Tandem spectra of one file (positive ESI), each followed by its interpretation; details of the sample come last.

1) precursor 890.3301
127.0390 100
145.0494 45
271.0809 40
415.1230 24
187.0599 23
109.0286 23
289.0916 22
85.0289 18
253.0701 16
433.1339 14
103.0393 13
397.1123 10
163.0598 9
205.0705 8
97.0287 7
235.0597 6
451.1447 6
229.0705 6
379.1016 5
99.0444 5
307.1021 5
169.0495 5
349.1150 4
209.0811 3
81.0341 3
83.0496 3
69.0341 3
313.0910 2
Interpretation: C39H56NO22+; most likely C39H52O22 as [M+NH4]+. No structure assigned. Observed at 302 s.

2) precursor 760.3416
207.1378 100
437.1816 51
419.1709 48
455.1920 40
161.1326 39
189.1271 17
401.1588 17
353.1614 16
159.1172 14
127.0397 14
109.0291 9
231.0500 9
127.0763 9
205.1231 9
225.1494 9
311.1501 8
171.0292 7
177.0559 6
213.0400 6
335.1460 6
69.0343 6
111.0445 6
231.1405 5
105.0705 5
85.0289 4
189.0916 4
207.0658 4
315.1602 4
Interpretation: By mass alone: 161.1326 C12H17+, 159.1172 C12H15+, 109.0291 C6H5O2+. Observed at 314 s.

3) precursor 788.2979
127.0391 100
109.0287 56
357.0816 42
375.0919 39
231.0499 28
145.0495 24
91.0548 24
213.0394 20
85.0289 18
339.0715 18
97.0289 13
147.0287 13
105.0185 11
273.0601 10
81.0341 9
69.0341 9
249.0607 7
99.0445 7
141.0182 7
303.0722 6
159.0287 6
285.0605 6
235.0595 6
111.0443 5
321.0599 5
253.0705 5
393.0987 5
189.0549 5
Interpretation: C35H50NO19+; most likely C35H46O19 as [M+NH4]+. No structure assigned. Observed at 297 s.

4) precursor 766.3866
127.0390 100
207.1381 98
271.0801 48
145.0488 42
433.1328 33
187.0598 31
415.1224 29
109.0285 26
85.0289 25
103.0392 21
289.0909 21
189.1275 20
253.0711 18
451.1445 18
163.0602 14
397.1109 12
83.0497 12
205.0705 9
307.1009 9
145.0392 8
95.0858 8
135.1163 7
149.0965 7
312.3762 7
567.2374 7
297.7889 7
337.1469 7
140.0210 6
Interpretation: Tentative composition C35H60NO17+. Observed at 299 s.

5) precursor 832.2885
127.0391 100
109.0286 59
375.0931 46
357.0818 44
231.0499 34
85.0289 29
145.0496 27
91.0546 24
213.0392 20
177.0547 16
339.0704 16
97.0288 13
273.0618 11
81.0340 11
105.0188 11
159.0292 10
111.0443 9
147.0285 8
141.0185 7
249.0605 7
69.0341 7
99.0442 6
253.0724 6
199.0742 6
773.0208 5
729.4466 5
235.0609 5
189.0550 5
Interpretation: Tentative composition C36H50NO21+. Observed at 301 s.

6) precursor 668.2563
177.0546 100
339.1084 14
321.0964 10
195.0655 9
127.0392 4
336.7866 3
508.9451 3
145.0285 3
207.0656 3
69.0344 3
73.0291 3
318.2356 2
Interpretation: C31H42NO15+; most likely C31H38O15 as [M+NH4]+. No structure assigned. This scan alone may not settle the call. Observed at 317 s.

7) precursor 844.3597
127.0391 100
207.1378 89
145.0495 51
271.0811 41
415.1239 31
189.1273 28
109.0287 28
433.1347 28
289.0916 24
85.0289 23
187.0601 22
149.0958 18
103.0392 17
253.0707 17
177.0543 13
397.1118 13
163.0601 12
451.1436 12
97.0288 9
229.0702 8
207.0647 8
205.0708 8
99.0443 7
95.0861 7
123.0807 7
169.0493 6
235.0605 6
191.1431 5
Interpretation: Tentative composition C39H58NO19+. Observed at 320 s.

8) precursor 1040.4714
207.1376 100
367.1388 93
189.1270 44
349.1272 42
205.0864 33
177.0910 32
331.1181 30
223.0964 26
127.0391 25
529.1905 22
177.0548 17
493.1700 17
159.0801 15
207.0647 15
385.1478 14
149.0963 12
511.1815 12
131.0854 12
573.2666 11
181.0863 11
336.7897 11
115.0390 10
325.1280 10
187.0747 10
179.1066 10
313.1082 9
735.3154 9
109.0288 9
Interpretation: By mass alone: 131.0854 C10H11+, 115.0390 C5H7O3+, 109.0288 C6H5O2+. Observed at 316 s.

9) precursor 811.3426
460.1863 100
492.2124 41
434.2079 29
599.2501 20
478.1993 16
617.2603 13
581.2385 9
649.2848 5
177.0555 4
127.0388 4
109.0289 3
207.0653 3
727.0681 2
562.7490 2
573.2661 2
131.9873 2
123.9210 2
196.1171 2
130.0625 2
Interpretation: Tentative composition C35H56NO20+. What was isolated is the M+1 isotope of that ion. Observed at 294 s.

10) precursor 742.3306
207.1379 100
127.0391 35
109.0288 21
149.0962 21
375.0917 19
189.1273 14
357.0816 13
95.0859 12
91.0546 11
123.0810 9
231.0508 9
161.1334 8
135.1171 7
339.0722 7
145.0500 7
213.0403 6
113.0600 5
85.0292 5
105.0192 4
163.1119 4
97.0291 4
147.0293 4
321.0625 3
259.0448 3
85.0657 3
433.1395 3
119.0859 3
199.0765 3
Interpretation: By mass alone: 109.0288 C6H5O2+, 95.0859 C7H11+, 91.0546 C7H7+. Candidate ion formulas, none certain: C35H52NO16+, score 0.32. Observed at 318 s.

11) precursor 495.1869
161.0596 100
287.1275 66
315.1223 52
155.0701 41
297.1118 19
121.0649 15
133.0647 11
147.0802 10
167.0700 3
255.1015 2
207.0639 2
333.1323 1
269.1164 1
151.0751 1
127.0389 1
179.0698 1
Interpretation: Mass differences fit C6H12O6 to 315.1223. C24H31O11+; most likely C24H30O11 as [M+H]+. No structure assigned. Observed at 301 s.

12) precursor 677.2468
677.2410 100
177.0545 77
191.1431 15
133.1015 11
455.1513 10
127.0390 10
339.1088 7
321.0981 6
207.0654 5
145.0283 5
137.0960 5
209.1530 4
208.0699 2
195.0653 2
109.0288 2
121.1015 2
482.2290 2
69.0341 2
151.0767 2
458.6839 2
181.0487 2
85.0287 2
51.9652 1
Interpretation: Tentative composition C33H41O15+. This scan alone may not settle the call. Observed at 295 s.

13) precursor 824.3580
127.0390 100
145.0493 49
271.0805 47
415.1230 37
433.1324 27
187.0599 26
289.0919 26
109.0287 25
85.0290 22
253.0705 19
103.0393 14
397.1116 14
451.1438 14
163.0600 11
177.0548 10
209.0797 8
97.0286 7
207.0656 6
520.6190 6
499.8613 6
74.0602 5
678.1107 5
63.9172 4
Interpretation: By mass alone: 109.0287 C6H5O2+, 103.0393 C4H7O3+, 85.0290 C4H5O2+. Observed at 292 s.

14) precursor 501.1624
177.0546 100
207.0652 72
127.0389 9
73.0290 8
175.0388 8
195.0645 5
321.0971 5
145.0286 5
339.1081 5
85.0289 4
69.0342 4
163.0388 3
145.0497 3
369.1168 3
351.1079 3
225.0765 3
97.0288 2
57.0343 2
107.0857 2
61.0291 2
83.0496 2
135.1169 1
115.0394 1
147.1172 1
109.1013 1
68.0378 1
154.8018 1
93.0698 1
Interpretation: [M+H-H2O]+ of C22H30O14; probably Arillatose B, COc1cc(C=CC(=O)OCC2OC(OC3(CO)OC(CO)C(O)C3O)C(O)C(O)C2O)ccc1O or a near isomer. Observed at 314 s.

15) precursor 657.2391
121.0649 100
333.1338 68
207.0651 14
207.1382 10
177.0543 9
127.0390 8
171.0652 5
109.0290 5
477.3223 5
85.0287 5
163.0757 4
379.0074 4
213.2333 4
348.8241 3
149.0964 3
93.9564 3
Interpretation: Mass differences fit C12H20O10 to 333.1338. Tentatively CC1C(=O)CC2C(C(=O)OCCc3ccc(O)cc3)=COC(OC3OC(CO)C(O)C(OC4OC(CO)C(O)C(O)C4O)C3O)C12 or a related isomer (C30H40O16, [M+H]+). Observed at 317 s.
Ranked candidates for C30H40O16 [M+H]+: 0.24 CC1C(=O)CC2C(C(=O)OCCc3ccc(O)cc3)=COC(OC3OC(COC4OC(CO)C(O)C(O)C4O)C(O)C(O)C3O)C12 | 0.15 CC1C(=O)CC2C(C(=O)OCCc3ccc(O)cc3)=COC(OC3OC(CO)C(OC4OC(CO)C(O)C(O)C4O)C(O)C3O)C12 | 0.08 CC1C(=O)CC2C(C(=O)OCCc3ccc(O)cc3)=COC(OC3OC(CO)C(O)C(OC4OC(CO)C(O)C(O)C4O)C3O)C12 | 0.53 none of these

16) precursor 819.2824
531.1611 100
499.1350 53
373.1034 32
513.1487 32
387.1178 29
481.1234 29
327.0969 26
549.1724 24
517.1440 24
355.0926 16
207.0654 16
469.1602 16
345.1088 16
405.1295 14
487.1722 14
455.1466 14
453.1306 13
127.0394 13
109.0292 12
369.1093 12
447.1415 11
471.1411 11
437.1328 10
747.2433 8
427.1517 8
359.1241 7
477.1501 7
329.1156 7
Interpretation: By mass alone: 109.0292 C6H5O2+. Observed at 296 s.

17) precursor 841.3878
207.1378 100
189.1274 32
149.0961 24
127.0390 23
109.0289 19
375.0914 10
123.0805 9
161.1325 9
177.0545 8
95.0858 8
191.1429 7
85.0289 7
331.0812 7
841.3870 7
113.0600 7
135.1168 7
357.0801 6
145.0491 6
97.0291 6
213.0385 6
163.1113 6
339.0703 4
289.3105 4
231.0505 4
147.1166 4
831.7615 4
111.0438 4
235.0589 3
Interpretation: By mass alone: 161.1325 C12H17+, 109.0289 C6H5O2+, 95.0858 C7H11+. Observed at 309 s.

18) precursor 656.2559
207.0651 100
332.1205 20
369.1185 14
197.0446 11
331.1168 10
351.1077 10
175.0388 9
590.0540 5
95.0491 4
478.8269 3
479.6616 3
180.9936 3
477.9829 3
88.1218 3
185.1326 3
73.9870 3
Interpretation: Tentative composition C30H42NO15+. Observed at 304 s.

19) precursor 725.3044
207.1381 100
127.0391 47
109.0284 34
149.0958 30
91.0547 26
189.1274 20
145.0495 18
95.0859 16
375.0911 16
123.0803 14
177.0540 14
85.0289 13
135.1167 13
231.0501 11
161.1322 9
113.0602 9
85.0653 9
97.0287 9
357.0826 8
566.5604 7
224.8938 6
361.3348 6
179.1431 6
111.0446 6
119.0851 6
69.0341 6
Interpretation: By mass alone: 95.0859 C7H11+, 91.0547 C7H7+, 85.0289 C4H5O2+. Commonly read as 91.0547 (benzyl or tropylium), though other structures fit. Candidate ion formulas, none certain: C35H49O16+, score 0.33. Observed at 318 s.

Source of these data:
Source: Chamaedorea metallica
Instrument: Orbitrap Fusion
Setting: botanical garden, adult live plants
Material: leaf
Data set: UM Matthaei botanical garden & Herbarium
Keywords: Plant peptides
